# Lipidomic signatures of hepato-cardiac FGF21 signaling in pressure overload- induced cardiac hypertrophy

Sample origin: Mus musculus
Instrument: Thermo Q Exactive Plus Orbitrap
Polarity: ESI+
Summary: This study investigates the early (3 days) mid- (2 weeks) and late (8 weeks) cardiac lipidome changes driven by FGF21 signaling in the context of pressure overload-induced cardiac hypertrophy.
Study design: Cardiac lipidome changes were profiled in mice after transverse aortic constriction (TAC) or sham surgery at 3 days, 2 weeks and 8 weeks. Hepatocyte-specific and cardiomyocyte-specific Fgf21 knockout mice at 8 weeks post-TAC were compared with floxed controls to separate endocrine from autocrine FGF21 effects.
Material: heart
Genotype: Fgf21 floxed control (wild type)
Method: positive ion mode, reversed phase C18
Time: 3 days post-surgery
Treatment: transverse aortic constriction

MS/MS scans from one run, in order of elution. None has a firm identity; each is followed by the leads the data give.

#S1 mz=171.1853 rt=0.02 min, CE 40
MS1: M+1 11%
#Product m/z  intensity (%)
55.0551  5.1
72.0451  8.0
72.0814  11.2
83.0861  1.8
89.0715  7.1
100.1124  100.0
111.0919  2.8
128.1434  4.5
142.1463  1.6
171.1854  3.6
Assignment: Fragments: 100.1124 C6H14N+, 72.0814 C4H10N+. Likely formula C10H22N2 ([M+H]+, ion C10H23N2+).

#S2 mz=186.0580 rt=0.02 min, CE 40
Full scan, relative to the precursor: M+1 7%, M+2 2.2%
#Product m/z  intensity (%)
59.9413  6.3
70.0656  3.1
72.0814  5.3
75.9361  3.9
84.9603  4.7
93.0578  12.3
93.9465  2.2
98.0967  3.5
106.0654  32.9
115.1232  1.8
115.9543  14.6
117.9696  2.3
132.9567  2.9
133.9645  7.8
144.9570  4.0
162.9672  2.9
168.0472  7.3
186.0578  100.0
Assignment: Precursor loses H2O to 168.0472. Tentative composition C8H12NO2S+. This spectrum alone may not be enough to confirm it.

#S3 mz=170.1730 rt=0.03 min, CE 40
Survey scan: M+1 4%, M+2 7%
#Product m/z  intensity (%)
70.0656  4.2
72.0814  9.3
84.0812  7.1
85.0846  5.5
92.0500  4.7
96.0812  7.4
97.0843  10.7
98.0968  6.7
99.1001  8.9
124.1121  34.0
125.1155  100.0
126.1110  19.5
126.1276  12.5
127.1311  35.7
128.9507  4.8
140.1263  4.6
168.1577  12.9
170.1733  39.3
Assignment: Precursor loses C2H7N to 125.1155. Composition C10H21N2+; not identified further. The selected precursor is its M+1 isotope peak.

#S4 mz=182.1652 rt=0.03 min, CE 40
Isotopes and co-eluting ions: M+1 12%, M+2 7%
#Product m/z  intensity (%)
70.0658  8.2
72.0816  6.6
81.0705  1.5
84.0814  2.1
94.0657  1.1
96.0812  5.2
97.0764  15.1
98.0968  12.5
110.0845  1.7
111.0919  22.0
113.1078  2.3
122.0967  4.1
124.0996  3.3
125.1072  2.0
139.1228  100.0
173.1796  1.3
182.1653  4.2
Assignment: Peaks explained: 139.1228 C8H15N2+, 111.0919 C6H11N2+, 98.0968 C6H12N+, 97.0764 C5H9N2+, 72.0816 C4H10N+, 70.0658 C4H8N+. Likely formula C10H19N3 ([M+H]+, ion C10H20N3+).

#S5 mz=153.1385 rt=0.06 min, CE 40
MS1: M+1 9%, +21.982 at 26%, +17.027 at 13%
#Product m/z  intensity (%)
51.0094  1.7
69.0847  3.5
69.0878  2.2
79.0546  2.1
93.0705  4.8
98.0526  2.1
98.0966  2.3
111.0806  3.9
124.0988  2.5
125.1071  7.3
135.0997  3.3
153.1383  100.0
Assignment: Precursor loses C2H4 to 125.1071. Composition C9H17N2+; not identified further. This scan alone may not settle the call.

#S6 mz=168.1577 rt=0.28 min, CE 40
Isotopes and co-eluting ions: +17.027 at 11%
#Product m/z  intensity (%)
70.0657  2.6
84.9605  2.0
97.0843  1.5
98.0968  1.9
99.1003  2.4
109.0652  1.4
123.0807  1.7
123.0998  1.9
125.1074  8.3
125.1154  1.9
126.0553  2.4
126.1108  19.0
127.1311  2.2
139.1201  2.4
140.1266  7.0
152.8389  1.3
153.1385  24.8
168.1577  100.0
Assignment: Precursor loses C2H4 to 140.1266, C3H6 to 126.1108. Composition C10H19N2+; not identified further. The selected precursor is its M+1 isotope peak.

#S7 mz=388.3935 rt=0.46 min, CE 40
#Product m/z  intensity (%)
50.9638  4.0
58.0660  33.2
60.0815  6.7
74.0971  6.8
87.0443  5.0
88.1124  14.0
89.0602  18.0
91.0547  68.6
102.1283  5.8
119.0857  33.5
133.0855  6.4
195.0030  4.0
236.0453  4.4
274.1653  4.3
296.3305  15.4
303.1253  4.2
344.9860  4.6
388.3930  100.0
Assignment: Fragments: 119.0857 C9H11+, 91.0547 C7H7+. [M]+ of C27H50N; probably N-Benzyldimethylstearyl ammonium, CCCCCCCCCCCCCCCCCC[N+](C)(C)Cc1ccccc1 or a near isomer. The spectrum may be mixed.
Structure candidates for C27H50N [M]+, most likely first: N-Benzyldimethylstearyl ammonium, CCCCCCCCCCCCCCCCCC[N+](C)(C)Cc1ccccc1 79% | hexadecyl-dimethyl-(1-phenylpropan-2-yl)azanium, CCCCCCCCCCCCCCCC[N+](C)(C)C(C)Cc1ccccc1 12% | none of these 9%

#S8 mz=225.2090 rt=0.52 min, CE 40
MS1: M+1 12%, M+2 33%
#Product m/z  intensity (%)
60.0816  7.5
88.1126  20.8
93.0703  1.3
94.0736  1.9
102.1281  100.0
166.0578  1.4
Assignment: Fragments with one fitting formula: 102.1281 C6H16N+, 88.1126 C5H14N+, 60.0816 C3H10N+.

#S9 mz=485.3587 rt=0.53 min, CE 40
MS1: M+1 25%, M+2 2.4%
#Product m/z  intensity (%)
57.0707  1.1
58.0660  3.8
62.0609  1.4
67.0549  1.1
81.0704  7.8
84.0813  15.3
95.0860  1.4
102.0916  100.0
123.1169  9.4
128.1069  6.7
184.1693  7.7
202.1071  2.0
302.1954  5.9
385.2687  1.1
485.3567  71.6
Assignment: Fragment formulas: 123.1169 C9H15+, 102.0916 C5H12NO+, 84.0813 C5H10N+. [M+H]+ of C26H48N2O6, probably CC1(C)CC(OC(=O)CCC(=O)OC2CC(C)(C)N(CCO)C(C)(C)C2)CC(C)(C)N1CCO. Likely class: Piperidines.
Structure candidates for C26H48N2O6 [M+H]+, most likely first: CC1(C)CC(OC(=O)CCC(=O)OC2CC(C)(C)N(CCO)C(C)(C)C2)CC(C)(C)N1CCO 72% | CCON1C(C)(C)CC(OC(=O)CCC(=O)OC2CC(C)(C)N(OCC)C(C)(C)C2)CC1(C)C 4% | none of these 24%

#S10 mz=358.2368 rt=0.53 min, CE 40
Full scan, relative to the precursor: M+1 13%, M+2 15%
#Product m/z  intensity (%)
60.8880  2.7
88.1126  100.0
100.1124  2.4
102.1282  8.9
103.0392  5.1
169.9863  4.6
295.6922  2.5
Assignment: Ranked ion formulas (unconfirmed): C22H32NO3+ 0.66. If C22H32NO3+: fragments: 103.0392 C4H7O3+, 102.1282 C6H16N+, 88.1126 C5H14N+.

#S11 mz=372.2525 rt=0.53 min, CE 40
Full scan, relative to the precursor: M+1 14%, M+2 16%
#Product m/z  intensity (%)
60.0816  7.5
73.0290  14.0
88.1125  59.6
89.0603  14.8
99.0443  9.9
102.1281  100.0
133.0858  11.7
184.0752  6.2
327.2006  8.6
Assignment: Fragments with one fitting formula: 102.1281 C6H16N+, 89.0603 C4H9O2+, 88.1125 C5H14N+, 73.0290 C3H5O2+, 60.0816 C3H10N+.

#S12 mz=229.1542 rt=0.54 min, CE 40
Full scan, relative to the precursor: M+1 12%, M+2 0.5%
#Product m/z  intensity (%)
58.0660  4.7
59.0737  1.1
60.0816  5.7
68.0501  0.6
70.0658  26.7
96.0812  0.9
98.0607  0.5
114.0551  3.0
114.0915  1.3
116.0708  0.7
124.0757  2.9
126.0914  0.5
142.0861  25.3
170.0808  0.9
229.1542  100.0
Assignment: [M]+ of C11H21N2O3, probably Tmap, CC(C(=O)N1CCCC1C(=O)[O-])[N+](C)(C)C. Likely class: Carboxylic acids and derivatives.
Structure candidates for C11H20N2O3 [M]+, most likely first: Tmap, CC(C(=O)N1CCCC1C(=O)[O-])[N+](C)(C)C 70% | none of these 30%

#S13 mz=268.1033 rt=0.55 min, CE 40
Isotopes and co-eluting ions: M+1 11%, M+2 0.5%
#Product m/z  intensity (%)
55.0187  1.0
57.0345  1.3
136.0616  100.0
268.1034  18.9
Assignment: Precursor loses C5H8O4 to 136.0616. Tentatively Adenosine, Nc1ncnc2c1ncn2C1OC(CO)C(O)C1O or a related isomer (C10H13N5O4, [M+H]+).
Structure candidates for C10H13N5O4 [M+H]+, most likely first: Adenosine, Nc1ncnc2c1ncn2C1OC(CO)C(O)C1O 41% | 2-(hydroxymethyl)-5-(2-imino-1H-purin-9-yl)oxolane-3,4-diol, N=c1nc2c(c[nH]1)ncn2C1OC(CO)C(O)C1O 18% | 2-(6-aminopurin-9-yl)-5-methoxyoxolane-3,4-diol, COC1OC(n2cnc3c(N)ncnc32)C(O)C1O 7% | Nc1cnnc2c1ncn2C1OC(CO)C(O)C1O 4% | none of these 30%

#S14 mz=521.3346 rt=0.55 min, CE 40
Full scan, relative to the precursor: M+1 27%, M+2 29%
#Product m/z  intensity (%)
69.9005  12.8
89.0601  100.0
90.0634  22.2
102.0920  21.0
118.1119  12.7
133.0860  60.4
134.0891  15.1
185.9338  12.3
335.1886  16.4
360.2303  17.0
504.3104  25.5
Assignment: Precursor loses NH3 to 504.3104. Composition C22H50NO12+; not identified further. Likely class: Organooxygen compounds. The selected precursor is its M+1 isotope peak.

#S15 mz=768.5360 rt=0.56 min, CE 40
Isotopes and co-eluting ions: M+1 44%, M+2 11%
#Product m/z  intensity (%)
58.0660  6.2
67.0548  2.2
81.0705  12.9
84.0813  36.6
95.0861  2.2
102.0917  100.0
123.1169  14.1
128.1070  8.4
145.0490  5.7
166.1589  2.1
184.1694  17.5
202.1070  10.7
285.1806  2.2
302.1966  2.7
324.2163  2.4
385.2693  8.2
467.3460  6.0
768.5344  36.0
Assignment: Tentative composition C42H70N7O6+. This ion alone may not settle the call.
